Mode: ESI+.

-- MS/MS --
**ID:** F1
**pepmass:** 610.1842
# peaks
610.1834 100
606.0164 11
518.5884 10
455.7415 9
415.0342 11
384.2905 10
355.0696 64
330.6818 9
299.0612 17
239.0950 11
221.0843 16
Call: Reads as siloxane background ion. This scan alone may not settle the call. Confidence 0.93. Observed at 1346 s. CE 21.

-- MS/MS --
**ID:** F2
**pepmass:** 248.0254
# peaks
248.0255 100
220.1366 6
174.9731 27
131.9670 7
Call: Likely Thiamethoxam urea, CN1COCN(Cc2cnc(Cl)s2)C1=O (C8H10ClN3O2S, [M+H]+). This scan alone may not settle the call. Confidence 0.71. Observed at 1346 s. CE 21.
Chance of each structure for C8H10ClN3O2S [M+H]+: Thiamethoxam urea, CN1COCN(Cc2cnc(Cl)s2)C1=O: 0.71 | other: 0.29
Peak formulas, by exact mass: 248.0255 C8H11ClN3O2S+ (precursor) | 174.9731 C5H4ClN2OS+ (C3H7NO lost) | 131.9670 C4H3ClNS+ from *Cc1cnc(Cl)s1

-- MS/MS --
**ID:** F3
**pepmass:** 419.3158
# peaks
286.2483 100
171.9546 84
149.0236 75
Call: Best ion formula, uncertain: C26H43O4+. This scan alone may not settle the call. Observed at 1347 s. CE 21.

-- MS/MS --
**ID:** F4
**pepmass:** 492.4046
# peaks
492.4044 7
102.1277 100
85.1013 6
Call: Best ion formula, uncertain: C30H54NO4+. Confidence 0.68. Observed at 1347 s. CE 21.
Peak formulas, by exact mass: 492.4044 C30H54NO4+ (precursor) | 102.1277 C6H16N+ | 85.1013 C6H13+

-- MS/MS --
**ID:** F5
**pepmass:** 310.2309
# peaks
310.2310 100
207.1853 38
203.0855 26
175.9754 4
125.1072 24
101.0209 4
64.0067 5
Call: [M+H]+ of C17H31N3S; best candidate, uncertain: N,N'-dicyclohexylthiomorpholine-4-carboximidamide, C1CCC(N=C(NC2CCCCC2)N2CCSCC2)CC1. This scan alone may not settle the call. Confidence 0.52. Observed at 1347 s. CE 21.
Chance of each structure for C17H31N3S [M+H]+: N,N'-dicyclohexylthiomorpholine-4-carboximidamide, C1CCC(N=C(NC2CCCCC2)N2CCSCC2)CC1: 0.52 | other: 0.48
Peak formulas, by exact mass: 310.2310 C17H32N3S+ (precursor) | 207.1853 C13H23N2+ | 125.1072 C7H13N2+

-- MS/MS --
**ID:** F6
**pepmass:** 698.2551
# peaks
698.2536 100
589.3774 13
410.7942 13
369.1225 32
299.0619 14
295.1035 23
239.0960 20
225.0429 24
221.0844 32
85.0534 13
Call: Reads as siloxane background ion. This scan alone may not settle the call. Confidence 0.93. Observed at 1347 s. CE 21.

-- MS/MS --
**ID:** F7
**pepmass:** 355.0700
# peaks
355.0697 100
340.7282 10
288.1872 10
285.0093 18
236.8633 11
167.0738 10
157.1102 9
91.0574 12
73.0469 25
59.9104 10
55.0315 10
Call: Reads as siloxane background ion. This scan alone may not settle the call. Confidence 0.93. Observed at 1347 s. CE 21.

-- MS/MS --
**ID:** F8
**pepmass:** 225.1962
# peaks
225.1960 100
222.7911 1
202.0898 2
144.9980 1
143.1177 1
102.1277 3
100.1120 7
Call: Likely Dicyclohexylurea, O=C(NC1CCCCC1)NC1CCCCC1 (C13H24N2O, [M+H]+). Likely class: Organic carbonic acids and derivatives. Confidence 0.89. Observed at 1348 s. CE 21.
Chance of each structure for C13H24N2O [M+H]+: Dicyclohexylurea, O=C(NC1CCCCC1)NC1CCCCC1: 0.89 | other: 0.11
Peak formulas, by exact mass: 225.1960 C13H25N2O+ (precursor) | 143.1177 C7H15N2O+ from *NC(=O)NC1CCCCC1 | 102.1277 C6H16N+ | 100.1120 C6H14N+ from *NC1CCCCC1

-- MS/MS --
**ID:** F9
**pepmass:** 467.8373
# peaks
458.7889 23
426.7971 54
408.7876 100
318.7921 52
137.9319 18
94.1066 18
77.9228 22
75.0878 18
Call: Reads as inorganic or metal-containing ion. This scan alone may not settle the call. Confidence 0.78. The spectrum may be mixed. Observed at 1348 s. CE 21.

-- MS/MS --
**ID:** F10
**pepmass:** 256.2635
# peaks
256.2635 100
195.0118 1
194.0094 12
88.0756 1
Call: Best ion formula, uncertain: C16H34NO+. May be an in-source fragment. Observed at 1349 s. CE 21.

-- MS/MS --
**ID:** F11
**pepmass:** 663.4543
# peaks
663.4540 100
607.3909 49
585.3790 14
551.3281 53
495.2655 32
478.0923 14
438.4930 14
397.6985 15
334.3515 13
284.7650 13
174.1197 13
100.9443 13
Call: Tentatively Tris(2,4-di-tert-butylphenyl)phosphate, CC(C)(C)c1ccc(OP(=O)(Oc2ccc(C(C)(C)C)cc2C(C)(C)C)Oc2ccc(C(C)(C)C)cc2C(C)(C)C)c(C(C)(C)C)c1 or a related isomer (C42H63O4P, [M+H]+). Likely class: Organic phosphoric acids and derivatives. Confidence 0.51. Observed at 1349 s. CE 21.
Chance of each structure for C42H63O4P [M+H]+: Tris(2,4-di-tert-butylphenyl)phosphate, CC(C)(C)c1ccc(OP(=O)(Oc2ccc(C(C)(C)C)cc2C(C)(C)C)Oc2ccc(C(C)(C)C)cc2C(C)(C)C)c(C(C)(C)C)c1: 0.28 | other: 0.72
Peak formulas, by exact mass: 663.4540 C42H64O4P+ (precursor) | 607.3909 C38H56O4P+ (C4H8 lost) | 551.3281 C34H48O4P+ | 495.2655 C30H40O4P+

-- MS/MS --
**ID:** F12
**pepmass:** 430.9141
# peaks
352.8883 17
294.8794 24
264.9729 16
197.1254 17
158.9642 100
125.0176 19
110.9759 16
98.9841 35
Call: Reads as inorganic or metal-containing ion. Confidence 0.65. The spectrum may be mixed. Observed at 1349 s. CE 21.

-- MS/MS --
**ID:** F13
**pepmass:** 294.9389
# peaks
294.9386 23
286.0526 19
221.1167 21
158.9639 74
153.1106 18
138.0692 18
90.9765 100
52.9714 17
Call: Reads as inorganic or metal-containing ion. Confidence 0.80. Observed at 1349 s. CE 21.

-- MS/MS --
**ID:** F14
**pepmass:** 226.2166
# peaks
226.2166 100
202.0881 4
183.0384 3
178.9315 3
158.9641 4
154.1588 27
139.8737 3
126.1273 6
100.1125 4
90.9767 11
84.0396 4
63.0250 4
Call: The ion is C14H28NO+. This scan alone may not settle the call. The spectrum may be mixed. Observed at 1350 s. CE 21.

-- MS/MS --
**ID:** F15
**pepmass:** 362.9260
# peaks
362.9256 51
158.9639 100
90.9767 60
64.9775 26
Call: Reads as salt cluster ion (C5HO6F6Na4+). Confidence 0.96. Observed at 1350 s. CE 21.

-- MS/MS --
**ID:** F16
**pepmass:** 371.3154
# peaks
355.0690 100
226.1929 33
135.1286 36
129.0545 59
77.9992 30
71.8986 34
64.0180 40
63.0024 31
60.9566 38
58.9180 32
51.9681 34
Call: Reads as siloxane background ion. This scan alone may not settle the call. Confidence 0.93. The spectrum may be mixed. Observed at 1350 s. CE 21.

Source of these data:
Sample origin: Homo sapiens; human cytomegalovirus
MS platform: Thermo Orbitrap Exploris 240
This injection: strain: primary human foreskin fibroblasts (HFF); material: cultured primary fibroblast cells; time: 72 hours post infection; method: positive mode, reversed phase C18; treatment: HCMV infection with phosphonoacetic acid; dose: 100 ug/mL
Project: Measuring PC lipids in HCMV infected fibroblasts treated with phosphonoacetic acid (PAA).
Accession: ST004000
